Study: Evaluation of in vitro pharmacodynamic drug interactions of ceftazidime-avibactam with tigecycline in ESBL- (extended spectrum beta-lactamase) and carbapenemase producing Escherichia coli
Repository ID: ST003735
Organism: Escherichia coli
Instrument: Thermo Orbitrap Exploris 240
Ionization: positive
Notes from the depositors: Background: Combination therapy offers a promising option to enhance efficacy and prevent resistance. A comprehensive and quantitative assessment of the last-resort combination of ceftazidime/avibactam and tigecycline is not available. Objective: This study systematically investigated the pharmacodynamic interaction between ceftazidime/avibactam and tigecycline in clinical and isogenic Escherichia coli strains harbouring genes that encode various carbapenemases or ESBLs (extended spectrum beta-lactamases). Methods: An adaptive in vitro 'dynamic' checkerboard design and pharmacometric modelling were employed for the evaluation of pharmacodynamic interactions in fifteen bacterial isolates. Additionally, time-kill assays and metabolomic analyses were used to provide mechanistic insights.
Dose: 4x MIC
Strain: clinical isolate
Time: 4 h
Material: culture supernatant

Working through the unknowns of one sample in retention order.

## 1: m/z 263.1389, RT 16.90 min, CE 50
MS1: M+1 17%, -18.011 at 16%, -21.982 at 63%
228.418: 306
203.526: 43
179.548: 42
157.126: 44
81.556: 40
76.128: 36
70.065: 999 "C4H8N+"
What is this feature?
Ion C14H19N2O3+, likely [M+H]+ of C14H18N2O3; structure open. A better scan would help confirm this. Estimated probability 0.81.
Chance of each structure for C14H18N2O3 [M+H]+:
- Prolylyphenylalanine, O=C(O)C(Cc1ccccc1)NC(=O)C1CCCN1: 10%
- something else: 90%

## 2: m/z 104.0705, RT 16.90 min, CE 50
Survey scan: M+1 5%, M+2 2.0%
102.511: 200
77.874: 223
60.044: 999 "C2H6NO+"
56.049: 203 "C3H6N+"
Which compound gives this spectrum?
Ion C4H10NO2+, likely [M+H]+ of C4H9NO2; structure open. Estimated probability 0.74.
Chance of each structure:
- 3-aminocyclobutane-1,2-diol, NC1CC(O)C1O as [M+H]+: 8%
- CC(=O)C(C)=O as [M+NH4]+: 4%
- something else: 88%

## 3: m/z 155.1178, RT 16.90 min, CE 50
155.117: 485 "precursor"
138.018: 440
86.097: 999 "C5H12N+"
84.081: 726 "C5H10N+"
69.092: 426
Annotation?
Ion C8H15N2O+, likely [M+H]+ of C8H14N2O; structure open. Estimated probability 0.78. The spectrum may be mixed.

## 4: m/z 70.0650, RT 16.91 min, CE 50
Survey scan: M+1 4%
70.065: 999 "precursor"
68.049: 10
43.054: 12 "C3H7+"
41.039: 6 "C3H5+"
Annotation?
The ion is C4H8N+. Estimated probability 0.99.

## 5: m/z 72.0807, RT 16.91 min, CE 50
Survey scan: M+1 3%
72.081: 999 "precursor"
57.057: 120
55.054: 899 "C4H7+"
What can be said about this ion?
The ion is C4H10N+. Estimated probability 1.00.

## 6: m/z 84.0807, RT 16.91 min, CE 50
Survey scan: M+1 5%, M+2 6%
84.081: 999 "precursor"
81.379: 28
62.392: 26
56.049: 205 "C3H6N+"
40.187: 25
Identity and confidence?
The ion is C5H10N+. A better scan would help confirm this. Estimated probability 0.98.
Chance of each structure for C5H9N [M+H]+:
- Pentanenitrile, CCCCC#N: 9%
- 2-Methylbutyronitrile, CCC(C)C#N: 4%
- something else: 87%

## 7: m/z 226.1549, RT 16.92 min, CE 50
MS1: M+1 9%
226.155: 349 "precursor"
209.128: 999 "C11H17N2O2+"
197.108: 171
125.071: 658 "C6H9N2O+"
115.971: 171
85.973: 157
84.081: 258 "C5H10N+"
77.947: 153
70.065: 523 "C4H8N+"
61.899: 177
Identity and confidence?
Ion C11H20N3O2+, likely [M+H]+ of C11H19N3O2; structure open. Likely class: Carboxylic acids and derivatives. Estimated probability 0.79.
Chance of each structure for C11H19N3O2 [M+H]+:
- NCCCCC1NC(=O)C2CCCN2C1=O: 30%
- something else: 70%

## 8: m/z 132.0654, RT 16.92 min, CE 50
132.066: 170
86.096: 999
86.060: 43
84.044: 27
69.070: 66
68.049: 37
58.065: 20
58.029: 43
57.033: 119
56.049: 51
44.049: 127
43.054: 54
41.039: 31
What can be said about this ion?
The ion is C5H10NO3+. Some main peaks are unassigned, so the spectrum may be mixed. The spectrum may be mixed.
